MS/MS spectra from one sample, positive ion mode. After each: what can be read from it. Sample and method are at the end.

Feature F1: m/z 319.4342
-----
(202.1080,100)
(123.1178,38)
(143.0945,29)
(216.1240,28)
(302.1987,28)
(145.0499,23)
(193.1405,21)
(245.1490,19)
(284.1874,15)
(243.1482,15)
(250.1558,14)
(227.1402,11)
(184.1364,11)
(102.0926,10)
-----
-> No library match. No formula scored well. Small ions: 102.0926 C5H12NO+. It comes off at 12.9 min.

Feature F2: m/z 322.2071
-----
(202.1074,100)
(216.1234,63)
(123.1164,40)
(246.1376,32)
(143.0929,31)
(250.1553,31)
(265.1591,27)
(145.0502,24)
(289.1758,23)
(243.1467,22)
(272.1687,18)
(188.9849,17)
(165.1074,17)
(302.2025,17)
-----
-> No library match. No formula scored well. Neutral losses: HF to 302.2025. It comes off at 13.1 min.

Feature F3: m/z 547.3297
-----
(133.0856,100) C6H13O3+
(89.0600,65) C4H9O2+
(177.1092,49)
(547.3359,23) precursor
(221.1384,9) C10H21O5+
(131.0697,7) C6H11O3+
(503.3039,6)
(87.0441,6) C4H7O2+
(175.0968,6) C8H15O4+
(265.1618,5)
(309.1883,4)
-----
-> Tentatively dodecaethylene glycol, OCCOCCOCCOCCOCCOCCOCCOCCOCCOCCOCCOCCO (C24H50O13, [M+H]+). Class: Organooxygen compounds. It comes off at 13.0 min.
Chance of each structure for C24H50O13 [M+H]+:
  0.70 dodecaethylene glycol, OCCOCCOCCOCCOCCOCCOCCOCCOCCOCCOCCOCCO
  0.30 not listed

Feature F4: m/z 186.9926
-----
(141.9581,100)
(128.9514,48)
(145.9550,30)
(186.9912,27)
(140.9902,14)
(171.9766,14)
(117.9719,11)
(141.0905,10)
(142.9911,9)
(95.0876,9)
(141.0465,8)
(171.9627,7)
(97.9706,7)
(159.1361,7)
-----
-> Likely inorganic or metal-containing ion. It comes off at 12.9 min.

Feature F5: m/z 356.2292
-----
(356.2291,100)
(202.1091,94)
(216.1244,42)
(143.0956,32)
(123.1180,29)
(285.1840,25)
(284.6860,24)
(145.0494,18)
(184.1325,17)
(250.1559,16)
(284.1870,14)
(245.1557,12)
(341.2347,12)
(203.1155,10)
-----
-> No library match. No formula scored well. Small ions: 123.1180 C9H15+. It comes off at 12.9 min.

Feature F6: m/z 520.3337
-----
(503.3066,100) C22H47O12+ (loss of NH3)
(133.0867,54) C6H13O3+ (*CCOCCOCCO)
(177.1126,35) C8H17O4+ (*CCOCCOCCOCCO)
(89.0614,25)
(520.3305,19) precursor
(221.1385,10) C10H21O5+ (*CCOCCOCCOCCOCCO)
(459.2788,8) C20H43O11+ (*OCCOCCOCCOCCOCCOCCOCCOCCOCCOCCO)
(265.1653,6) C12H25O6+ (*CCOCCOCCOCCOCCOCCO)
(415.2539,5) C18H39O10+ (*OCCOCCOCCOCCOCCOCCOCCOCCOCCO)
-----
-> [M+NH4]+ of C22H46O12, probably undecaethylene glycol, OCCOCCOCCOCCOCCOCCOCCOCCOCCOCCOCCO. Class: Organooxygen compounds. It comes off at 12.8 min.
Chance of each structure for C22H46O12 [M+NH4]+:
  0.85 undecaethylene glycol, OCCOCCOCCOCCOCCOCCOCCOCCOCCOCCOCCO
  0.15 not listed

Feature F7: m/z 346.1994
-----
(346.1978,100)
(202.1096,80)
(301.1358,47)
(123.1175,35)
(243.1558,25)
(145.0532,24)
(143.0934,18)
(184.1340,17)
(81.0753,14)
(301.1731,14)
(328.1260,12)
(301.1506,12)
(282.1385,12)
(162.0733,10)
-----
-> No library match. No formula scored well. Small ions: 123.1175 C9H15+. It comes off at 13.2 min.

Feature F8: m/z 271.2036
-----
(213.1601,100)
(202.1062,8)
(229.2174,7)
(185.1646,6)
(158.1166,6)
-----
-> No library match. Candidate ion formulas, none certain: C14H27N2O3+ 0.14. It comes off at 13.2 min.

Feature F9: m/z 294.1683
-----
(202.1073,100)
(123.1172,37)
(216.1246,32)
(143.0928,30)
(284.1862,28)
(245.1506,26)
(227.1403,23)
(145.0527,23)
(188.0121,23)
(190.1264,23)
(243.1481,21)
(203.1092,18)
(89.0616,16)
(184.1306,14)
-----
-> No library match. Candidate ion formulas, none certain: C16H24NO4+ 0.09. Small ions: 143.0928 C5H11N4O+, 123.1172 C9H15+. It comes off at 13.0 min.

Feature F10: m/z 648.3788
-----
(631.3441,100)
(133.0859,35) C6H13O3+
(587.3301,31) C26H51O14+ (loss of C2H7NO)
(631.3757,26)
(177.1137,25) C8H17O4+
(155.0722,17)
(287.1520,15)
(261.1326,15) C12H21O6+
(393.2126,14)
(89.0608,11) C4H9O2+
(375.2127,11)
(137.0614,10) C8H9O2+
(243.1233,10) C12H19O5+
(648.3804,10) precursor
-----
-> The ion is C28H58NO15+. A better scan would help confirm this. It comes off at 13.2 min.

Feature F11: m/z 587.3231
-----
(133.0857,100) C6H13O3+
(89.0599,50) C4H9O2+
(155.0706,46) C8H11O3+
(177.1124,38) C8H17O4+
(287.1461,30) C21H19O+
(199.0966,28) C10H15O4+
(305.1553,26) C21H21O2+
(243.1187,24) C19H15+
(87.0447,23) C4H7O2+
(195.1179,22) C15H15+
(261.1343,22) C12H21O6+
(175.0977,22) C8H15O4+
(499.2654,18)
(173.0810,17) C8H13O4+
-----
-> C26H51O14+; most likely C26H50O14 as [M+H]+. No structure assigned. It comes off at 13.0 min.

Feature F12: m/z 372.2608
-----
(355.2343,100) C16H35O8+ (loss of NH3)
(133.0868,19) C6H13O3+
(372.2588,18) precursor
(161.1177,17) C8H17O3+
(117.0921,16) C6H13O2+
(356.0718,16)
(177.1127,11) C8H17O4+ (loss of C8H21NO4)
(89.0614,9)
(268.0006,6)
(73.0669,5)
-----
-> Tentative composition C16H38NO8+. This ion alone may not settle the call. It comes off at 13.1 min.

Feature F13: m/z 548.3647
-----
(548.3636,100) precursor
(503.3068,89) C22H47O12+ (loss of C2H7N)
(133.0865,43) C6H13O3+
(177.1117,28) C8H17O4+
(89.0604,17) C4H9O2+
(221.1364,9)
(459.2770,8)
(338.1948,7)
(265.1637,6) C12H25O6+
(415.2514,4)
(309.1952,4)
-----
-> C24H54NO12+; most likely C24H50O12 as [M+NH4]+. No structure assigned. Class: Organooxygen compounds. It comes off at 12.8 min.
Chance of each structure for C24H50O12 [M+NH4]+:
  0.17 CCOCCOCCOCCOCCOCCOCCOCCOCCOCCOCCOCCO (in silico)
  0.83 not listed

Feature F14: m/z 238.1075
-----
(192.1029,100) C11H14NO2+ (loss of CH2O2)
(120.0804,46) C8H10N+ (loss of C4H6O4)
(238.1045,35)
(166.0834,10)
(220.1001,7)
(202.1146,6)
(195.9046,6)
(197.0414,5)
-----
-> Tentative composition C12H16NO4+. The call may need more than this one scan. It comes off at 13.1 min.
Chance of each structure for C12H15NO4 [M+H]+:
  0.17 N-lactoyl-phenylalanine, CC(O)C(=O)NC(Cc1ccccc1)C(=O)O
  0.83 not listed

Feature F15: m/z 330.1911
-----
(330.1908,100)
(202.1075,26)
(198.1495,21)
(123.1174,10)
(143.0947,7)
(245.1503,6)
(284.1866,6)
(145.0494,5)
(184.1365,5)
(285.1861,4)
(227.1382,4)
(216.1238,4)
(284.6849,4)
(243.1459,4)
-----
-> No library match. Candidate ion formulas, none certain: C16H28NO6+ 0.69. Top candidate: [M+H]+ of C16H27NO6. Assuming C16H28NO6+: fragments: 284.1866 C15H26NO4+, 216.1238 C10H18NO4+, 202.1075 C9H16NO4+, 198.1495 C11H20NO2+, 145.0494 C6H9O4+, 123.1174 C9H15+. Neutral losses: CH2O2 to 284.1866, C5H8O4 to 198.1495. It comes off at 13.0 min.

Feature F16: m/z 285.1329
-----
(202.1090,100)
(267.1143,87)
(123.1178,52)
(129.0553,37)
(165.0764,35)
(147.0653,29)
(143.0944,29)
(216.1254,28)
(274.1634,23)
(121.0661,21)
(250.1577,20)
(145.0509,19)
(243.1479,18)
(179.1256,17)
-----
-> The ion is C14H21O6+. A better scan would help confirm this. Some main peaks are unassigned, so the spectrum may be mixed. It comes off at 12.8 min.

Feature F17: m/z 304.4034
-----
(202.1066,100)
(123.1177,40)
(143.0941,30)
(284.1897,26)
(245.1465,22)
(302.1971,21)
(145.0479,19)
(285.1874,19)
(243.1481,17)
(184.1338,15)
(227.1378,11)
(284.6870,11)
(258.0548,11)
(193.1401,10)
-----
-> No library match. No formula scored well. It comes off at 13.0 min.

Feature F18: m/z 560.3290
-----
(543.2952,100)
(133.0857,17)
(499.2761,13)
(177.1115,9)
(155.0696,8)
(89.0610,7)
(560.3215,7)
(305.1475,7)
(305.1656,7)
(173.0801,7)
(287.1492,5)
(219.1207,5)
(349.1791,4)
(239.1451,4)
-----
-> Tentative composition C24H50NO13+. This ion alone may not settle the call. It comes off at 12.7 min.

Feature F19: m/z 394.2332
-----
(261.1587,100)
(142.0858,39) C7H12NO2+
(202.1076,24) C9H16NO4+ (loss of C11H16N2O)
(247.1661,21) C11H23N2O4+ (loss of C9H9NO)
(233.1633,21)
(123.1176,10) C9H15+
(285.1963,10) C18H25N2O+ (loss of C2H7NO4)
(302.2010,10)
(284.1850,9) C15H26NO4+ (loss of C5H6N2O)
(86.0984,8)
(284.6920,8)
(228.1356,8) C10H18N3O3+ (loss of C10H14O2)
(227.1469,8)
(245.1476,7)
-----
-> Tentative composition C20H32N3O5+. It comes off at 12.7 min.

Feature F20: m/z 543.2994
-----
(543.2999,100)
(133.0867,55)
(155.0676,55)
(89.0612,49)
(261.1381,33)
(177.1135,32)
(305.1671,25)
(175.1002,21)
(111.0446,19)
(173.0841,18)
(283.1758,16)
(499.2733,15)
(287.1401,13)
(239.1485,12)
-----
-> Tentative composition C24H47O13+. A better scan would help confirm this. It comes off at 12.7 min.

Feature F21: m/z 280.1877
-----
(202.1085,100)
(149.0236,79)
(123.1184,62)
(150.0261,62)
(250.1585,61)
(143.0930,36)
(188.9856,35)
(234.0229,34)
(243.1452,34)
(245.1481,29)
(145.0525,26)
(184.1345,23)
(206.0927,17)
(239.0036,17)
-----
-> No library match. No formula scored well. Small ions: 123.1184 C9H15+. It comes off at 12.9 min.

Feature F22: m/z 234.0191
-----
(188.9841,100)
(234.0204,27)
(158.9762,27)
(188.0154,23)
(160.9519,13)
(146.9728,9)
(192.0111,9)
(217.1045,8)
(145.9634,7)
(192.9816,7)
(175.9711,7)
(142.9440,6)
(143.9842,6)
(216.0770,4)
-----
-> Likely inorganic or metal-containing ion. It comes off at 12.9 min.

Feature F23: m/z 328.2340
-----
(311.2076,100) C14H31O7+ (loss of NH3)
(133.0856,16) C6H13O3+ (loss of C8H21NO4)
(117.0918,15) C6H13O2+
(328.2346,14) precursor
(161.1176,10) C8H17O3+ (loss of C6H17NO4)
(177.1120,9) C8H17O4+ (loss of C6H17NO3)
(89.0610,7) C4H9O2+
(73.0666,4)
(267.1805,4) C12H27O6+ (loss of C2H7NO)
-----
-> Tentative composition C14H34NO7+. A better scan would help confirm this. It comes off at 12.7 min.
Chance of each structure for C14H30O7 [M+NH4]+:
  0.45 CCOCCOCCOCCOCCOCCOCCO
  0.55 not listed

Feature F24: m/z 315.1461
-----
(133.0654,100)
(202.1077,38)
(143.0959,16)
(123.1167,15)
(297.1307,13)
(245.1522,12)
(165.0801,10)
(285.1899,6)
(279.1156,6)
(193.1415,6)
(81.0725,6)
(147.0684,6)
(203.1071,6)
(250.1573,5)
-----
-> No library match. Candidate ion formulas, none certain: C16H19N4O3+ 0.16. It comes off at 13.2 min.

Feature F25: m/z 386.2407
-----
(369.2157,100) C20H30N2NaO3+ (loss of NH3)
(87.0455,86) C4H7O2+
(202.1122,45) C12H14N2O+•
(386.2372,40)
(299.0512,27)
(285.1761,20)
(345.0466,15)
(133.0836,13)
(219.1224,9)
(324.2130,9)
(89.0613,8)
(123.1199,7)
(368.2489,7)
(143.0943,7)
-----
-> Tentative composition C20H33N3NaO3+. It comes off at 12.9 min.

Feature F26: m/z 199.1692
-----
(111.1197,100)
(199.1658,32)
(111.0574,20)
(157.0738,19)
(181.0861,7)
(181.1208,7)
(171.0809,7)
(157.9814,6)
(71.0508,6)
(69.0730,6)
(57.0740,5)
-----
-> C12H23O2+; most likely C12H22O2 as [M+H]+. No structure assigned. Some main peaks are unassigned, so the spectrum may be mixed. It comes off at 12.9 min.

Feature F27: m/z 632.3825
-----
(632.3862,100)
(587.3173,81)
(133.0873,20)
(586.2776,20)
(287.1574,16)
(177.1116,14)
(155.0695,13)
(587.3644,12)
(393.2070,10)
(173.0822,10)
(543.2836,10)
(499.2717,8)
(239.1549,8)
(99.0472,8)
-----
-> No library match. No formula scored well. Neutral losses: CH3NO to 587.3644. It comes off at 13.0 min.

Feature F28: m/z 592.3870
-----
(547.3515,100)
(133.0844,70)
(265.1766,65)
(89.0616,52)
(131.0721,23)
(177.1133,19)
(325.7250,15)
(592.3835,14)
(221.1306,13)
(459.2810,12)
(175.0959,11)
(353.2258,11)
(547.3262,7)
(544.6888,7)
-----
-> Tentative composition C26H58NO13+. A better scan would help confirm this. It comes off at 13.0 min.

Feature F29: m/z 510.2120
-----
(474.1897,100) C28H28NO6+ (loss of 2 H2O)
(418.1272,65)
(492.2020,18) C28H30NO7+ (loss of H2O)
(226.0087,10)
(431.1276,6)
(431.1467,5)
-----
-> Tentative composition C28H32NO8+. It comes off at 12.7 min.

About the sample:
Mass spectrometer: TripleTOF 5600
Method: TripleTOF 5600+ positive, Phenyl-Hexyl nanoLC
Run type: medium control
Material: culture medium
Treatment: 5.13 M NaCl
Project: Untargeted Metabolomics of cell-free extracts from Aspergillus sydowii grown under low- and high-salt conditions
